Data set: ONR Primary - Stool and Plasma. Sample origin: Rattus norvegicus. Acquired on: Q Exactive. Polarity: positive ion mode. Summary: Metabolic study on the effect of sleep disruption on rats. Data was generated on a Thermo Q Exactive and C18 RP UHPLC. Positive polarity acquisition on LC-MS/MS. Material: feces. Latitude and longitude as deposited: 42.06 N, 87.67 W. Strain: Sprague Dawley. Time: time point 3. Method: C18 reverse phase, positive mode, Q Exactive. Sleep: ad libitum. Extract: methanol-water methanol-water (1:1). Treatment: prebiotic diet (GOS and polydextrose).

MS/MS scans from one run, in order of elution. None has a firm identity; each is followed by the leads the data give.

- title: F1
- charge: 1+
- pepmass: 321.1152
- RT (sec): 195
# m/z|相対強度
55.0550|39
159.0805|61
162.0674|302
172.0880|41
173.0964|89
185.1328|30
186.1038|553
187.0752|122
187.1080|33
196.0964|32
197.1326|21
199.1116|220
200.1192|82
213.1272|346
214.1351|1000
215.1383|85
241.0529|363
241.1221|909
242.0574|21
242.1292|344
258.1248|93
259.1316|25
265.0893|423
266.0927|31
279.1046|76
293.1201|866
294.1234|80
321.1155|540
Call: Formula candidates: C17H21O4S+, score 0.88. Assuming C17H21O4S+: assigned ions: 293.1201 C16H21O3S+, 279.1046 C15H19O3S+, 265.0893 C14H17O3S+, 241.1221 C16H17O2+, 241.0529 C11H13O4S+, 213.1272 C15H17O+, 199.1116 C14H15O+, 187.0752 C12H11O2+, 173.0964 C12H13O+, 159.0805 C11H11O+. Precursor loses CO to 293.1201.

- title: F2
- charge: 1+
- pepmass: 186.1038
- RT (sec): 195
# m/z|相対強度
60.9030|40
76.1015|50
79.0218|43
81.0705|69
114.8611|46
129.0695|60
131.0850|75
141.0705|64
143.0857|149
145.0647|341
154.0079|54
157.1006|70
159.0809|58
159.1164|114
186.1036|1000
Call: Low-mass fragments fit 143.0857 C11H11+, 141.0705 C11H9+, 129.0695 C10H9+, 81.0705 C6H9+.

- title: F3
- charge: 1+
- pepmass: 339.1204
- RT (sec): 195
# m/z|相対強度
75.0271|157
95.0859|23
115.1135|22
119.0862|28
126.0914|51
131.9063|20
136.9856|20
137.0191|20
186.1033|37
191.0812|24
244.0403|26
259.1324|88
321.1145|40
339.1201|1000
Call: Composition C18H20NaO5+; not identified further. Another ion of the same compound would help confirm this.

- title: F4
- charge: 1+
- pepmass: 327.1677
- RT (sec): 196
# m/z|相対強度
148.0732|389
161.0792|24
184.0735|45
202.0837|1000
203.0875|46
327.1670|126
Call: Ion formula probably C17H24N2NaO3+. Confidence 0.69.
Assigned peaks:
  327.1670: C17H24N2NaO3+ (precursor)
  202.0837: C10H13NNaO2+
  184.0735: C10H11NNaO+
  148.0732: C7H11NNaO+

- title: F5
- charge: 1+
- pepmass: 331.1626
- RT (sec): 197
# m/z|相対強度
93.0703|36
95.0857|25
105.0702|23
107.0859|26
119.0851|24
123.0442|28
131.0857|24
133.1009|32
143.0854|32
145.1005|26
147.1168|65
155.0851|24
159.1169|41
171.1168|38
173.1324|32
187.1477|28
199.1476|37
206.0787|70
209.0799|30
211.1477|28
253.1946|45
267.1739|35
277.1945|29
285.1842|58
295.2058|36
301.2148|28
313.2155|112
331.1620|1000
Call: Low-mass fragments fit 173.1324 C13H17+, 171.1168 C13H15+, 159.1169 C12H15+, 147.1168 C11H15+, 143.0854 C11H11+, 133.1009 C10H13+, 131.0857 C10H11+, 123.0442 C7H7O2+, 119.0851 C9H11+, 107.0859 C8H11+, 105.0702 C8H9+, 95.0857 C7H11+, 93.0703 C7H9+.

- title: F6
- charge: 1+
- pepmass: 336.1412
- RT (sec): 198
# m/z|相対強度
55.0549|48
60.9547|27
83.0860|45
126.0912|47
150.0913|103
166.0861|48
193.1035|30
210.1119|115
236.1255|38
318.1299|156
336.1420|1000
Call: Ion formula probably C15H23NNaO6+. A better scan would help confirm this. Confidence 0.80.
Assigned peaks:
  336.1420: C15H23NNaO6+ (precursor)
  236.1255: C11H19NNaO3+
  210.1119: C11H16NO3+
  166.0861: C9H12NO2+
  150.0913: C9H12NO+
  126.0912: C7H12NO+
  83.0860: C6H11+
  55.0549: C4H7+

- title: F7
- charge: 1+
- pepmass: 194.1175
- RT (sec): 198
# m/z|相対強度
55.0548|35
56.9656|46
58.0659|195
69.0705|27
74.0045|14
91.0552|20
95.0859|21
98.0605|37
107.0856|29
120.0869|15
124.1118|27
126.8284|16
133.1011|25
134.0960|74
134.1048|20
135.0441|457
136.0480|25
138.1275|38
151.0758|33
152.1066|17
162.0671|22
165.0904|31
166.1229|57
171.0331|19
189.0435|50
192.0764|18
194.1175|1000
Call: Ion formula probably C11H16NO2+. Confidence 0.78.
Assigned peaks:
  194.1175: C11H16NO2+ (precursor)
  166.1229: C10H16NO+
  165.0904: C10H13O2+
  151.0758: C9H11O2+
  138.1275: C9H16N+
  135.0441: C8H7O2+
  134.0960: C9H12N+
  133.1011: C10H13+
  124.1118: C8H14N+
  107.0856: C8H11+
  98.0605: C5H8NO+
  95.0859: C7H11+
  91.0552: C7H7+
  69.0705: C5H9+
  58.0659: C3H8N+
  55.0548: C4H7+

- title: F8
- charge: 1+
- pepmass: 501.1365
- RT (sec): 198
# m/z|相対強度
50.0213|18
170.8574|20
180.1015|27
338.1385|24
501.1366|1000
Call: Ion formula probably C23H26NaO11+. A better scan would help confirm this.

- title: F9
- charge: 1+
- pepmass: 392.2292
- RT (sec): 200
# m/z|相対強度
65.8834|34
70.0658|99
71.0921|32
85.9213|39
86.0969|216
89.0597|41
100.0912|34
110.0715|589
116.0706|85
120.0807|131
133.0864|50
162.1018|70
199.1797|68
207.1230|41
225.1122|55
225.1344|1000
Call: Formula candidates: C19H30N5O4+, score 0.59. The first would be C19H29N5O4 as [M+H]+. Assuming C19H30N5O4+: fragment formulas: 225.1344 C10H17N4O2+, 225.1122 C12H17O4+, 162.1018 C9H12N3+, 120.0807 C8H10N+, 116.0706 C5H10NO2+, 110.0715 C5H8N3+, 86.0969 C5H12N+, 70.0658 C4H8N+.

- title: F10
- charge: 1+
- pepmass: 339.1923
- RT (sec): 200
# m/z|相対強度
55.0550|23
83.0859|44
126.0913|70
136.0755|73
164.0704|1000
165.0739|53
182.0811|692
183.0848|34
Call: Composition C20H28NaO3+; not identified further. Another ion of the same compound would help confirm this. Much of the strong signal is not assigned to this ion.

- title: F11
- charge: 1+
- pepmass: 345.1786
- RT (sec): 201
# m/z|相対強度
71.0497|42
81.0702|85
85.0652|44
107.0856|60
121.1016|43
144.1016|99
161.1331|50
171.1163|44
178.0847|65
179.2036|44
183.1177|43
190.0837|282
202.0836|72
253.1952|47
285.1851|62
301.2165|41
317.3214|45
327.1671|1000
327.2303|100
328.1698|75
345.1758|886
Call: Low-mass fragments fit 161.1331 C12H17+, 107.0856 C8H11+, 81.0702 C6H9+.

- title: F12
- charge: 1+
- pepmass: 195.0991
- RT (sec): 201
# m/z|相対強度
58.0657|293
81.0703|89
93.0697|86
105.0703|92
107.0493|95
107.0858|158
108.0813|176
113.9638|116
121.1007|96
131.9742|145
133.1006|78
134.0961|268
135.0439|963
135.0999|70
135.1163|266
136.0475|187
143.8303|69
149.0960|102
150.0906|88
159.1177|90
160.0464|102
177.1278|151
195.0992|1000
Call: Low-mass fragments fit 81.0703 C6H9+, 58.0657 C3H8N+.

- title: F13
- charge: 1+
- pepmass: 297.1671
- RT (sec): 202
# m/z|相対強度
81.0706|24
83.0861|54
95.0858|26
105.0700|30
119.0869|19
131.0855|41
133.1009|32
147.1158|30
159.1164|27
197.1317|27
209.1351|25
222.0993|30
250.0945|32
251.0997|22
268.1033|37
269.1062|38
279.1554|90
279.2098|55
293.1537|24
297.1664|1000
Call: Ion formula probably C14H26NaO5+. The call may need more than this one scan.

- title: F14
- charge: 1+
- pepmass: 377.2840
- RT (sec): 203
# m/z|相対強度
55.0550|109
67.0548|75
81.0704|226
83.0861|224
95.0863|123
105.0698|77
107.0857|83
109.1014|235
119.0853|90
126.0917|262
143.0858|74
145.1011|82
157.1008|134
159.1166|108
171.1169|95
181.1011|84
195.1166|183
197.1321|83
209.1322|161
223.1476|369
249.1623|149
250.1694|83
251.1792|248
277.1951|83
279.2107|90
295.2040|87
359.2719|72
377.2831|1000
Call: C27H37O+; most likely C27H40O3 as [M+H-2H2O]+. No structure assigned. Class: Steroids and steroid derivatives. Confidence 0.70.
Assigned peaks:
  377.2831: C27H37O+ (precursor)
  279.2107: C21H27+
  277.1951: C21H25+
  251.1792: C19H23+
  223.1476: C17H19+
  209.1322: C16H17+
  197.1321: C15H17+
  195.1166: C15H15+
  181.1011: C14H13+
  171.1169: C13H15+
  159.1166: C12H15+
  157.1008: C12H13+
  145.1011: C11H13+
  143.0858: C11H11+
  119.0853: C9H11+
  109.1014: C8H13+
  107.0857: C8H11+
  105.0698: C8H9+
  95.0863: C7H11+
  83.0861: C6H11+
  81.0704: C6H9+
  67.0548: C5H7+
  55.0550: C4H7+
Candidates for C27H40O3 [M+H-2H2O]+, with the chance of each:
  Calcipotriol, C=C1C(=CC=C2CCCC3(C)C2CCC3C(C)C=CC(O)C2CC2)CC(O)CC1O 0.37
  CC(C=CC(O)C1CC1)C1CCC2C3=CC=C4CC(O)CC(O)C4(C)C3CCC21C 0.16
  other 0.47

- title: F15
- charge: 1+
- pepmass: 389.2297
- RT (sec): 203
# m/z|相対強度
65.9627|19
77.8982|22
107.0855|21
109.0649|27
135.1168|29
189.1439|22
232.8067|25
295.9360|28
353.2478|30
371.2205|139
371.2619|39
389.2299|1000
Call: C21H34NaO5+; most likely C21H34O5 as [M+Na]+. No structure assigned. Confidence 0.84.
Assigned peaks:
  389.2299: C21H34NaO5+ (precursor)
  371.2205: C21H32NaO4+
  135.1168: C10H15+
  109.0649: C7H9O+
  107.0855: C8H11+
Candidates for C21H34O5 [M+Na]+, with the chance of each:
  CC12CCC(O)CC1CCC1C2C(O)CC2(C)C1CCC2(O)C(=O)CO 0.31
  Arbaprostil, CCCCCC(C)(O)C=CC1C(O)CC(=O)C1CC=CCCCC(=O)O 0.11
  Cortolone, CC12CCC(O)CC1CCC1C2C(=O)CC2(C)C1CCC2(O)C(O)CO 0.07
  other 0.51

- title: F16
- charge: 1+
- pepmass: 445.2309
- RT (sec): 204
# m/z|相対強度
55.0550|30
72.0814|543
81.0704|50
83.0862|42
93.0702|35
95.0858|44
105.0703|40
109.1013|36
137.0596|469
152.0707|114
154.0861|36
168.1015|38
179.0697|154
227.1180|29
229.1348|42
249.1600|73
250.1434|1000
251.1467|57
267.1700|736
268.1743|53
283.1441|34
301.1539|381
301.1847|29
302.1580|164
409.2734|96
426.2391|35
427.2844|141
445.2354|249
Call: [M+H]+ of C24H32N2O6; best candidate, uncertain: JBIR-94, COc1cc(CCC(=O)NCCCCNC(=O)CCc2ccc(O)c(OC)c2)ccc1O. Class: Phenols. Confidence 0.65.
Assigned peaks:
  445.2354: C24H33N2O6+ (precursor)
  267.1700: C14H23N2O3+
  250.1434: C14H20NO3+
  249.1600: C14H21N2O2+
  229.1348: C14H17N2O+
  179.0697: C10H11O3+
  152.0707: C8H10NO2+
  137.0596: C8H9O2+
  95.0858: C7H11+
  83.0862: C6H11+
  81.0704: C6H9+
  72.0814: C4H10N+
Candidates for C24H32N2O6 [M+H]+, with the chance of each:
  JBIR-94, COc1cc(CCC(=O)NCCCCNC(=O)CCc2ccc(O)c(OC)c2)ccc1O 0.65
  other 0.35

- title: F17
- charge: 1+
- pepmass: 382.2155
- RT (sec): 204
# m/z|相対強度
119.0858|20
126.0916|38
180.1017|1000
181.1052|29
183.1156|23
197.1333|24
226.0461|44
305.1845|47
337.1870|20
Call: Formula candidates: C19H32N3O3S+, score 0.65. The first would be C19H31N3O3S as [M+H]+.

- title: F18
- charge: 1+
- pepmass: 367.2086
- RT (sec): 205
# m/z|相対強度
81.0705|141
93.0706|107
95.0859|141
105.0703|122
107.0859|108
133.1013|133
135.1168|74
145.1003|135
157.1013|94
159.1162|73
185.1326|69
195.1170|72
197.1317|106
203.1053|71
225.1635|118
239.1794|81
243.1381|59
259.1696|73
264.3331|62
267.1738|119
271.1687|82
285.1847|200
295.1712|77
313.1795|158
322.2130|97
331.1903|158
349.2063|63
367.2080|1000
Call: Ion formula probably C18H32NaO6+. A better scan would help confirm this. Confidence 0.73.
Assigned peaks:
  367.2080: C18H32NaO6+ (precursor)
  271.1687: C18H23O2+
  259.1696: C17H23O2+
  243.1381: C16H19O2+
  225.1635: C17H21+
  203.1053: C11H16NaO2+
  197.1317: C15H17+
  195.1170: C15H15+
  185.1326: C14H17+
  159.1162: C12H15+
  157.1013: C12H13+
  135.1168: C10H15+
  133.1013: C10H13+
  107.0859: C8H11+
  105.0703: C8H9+
  95.0859: C7H11+
  93.0706: C7H9+
  81.0705: C6H9+

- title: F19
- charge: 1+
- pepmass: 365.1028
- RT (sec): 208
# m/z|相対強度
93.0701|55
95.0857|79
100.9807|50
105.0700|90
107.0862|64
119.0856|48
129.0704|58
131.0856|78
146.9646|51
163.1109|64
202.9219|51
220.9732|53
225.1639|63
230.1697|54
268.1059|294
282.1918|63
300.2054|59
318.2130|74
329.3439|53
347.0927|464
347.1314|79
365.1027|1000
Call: Ion formula probably C16H20F3O4S+.
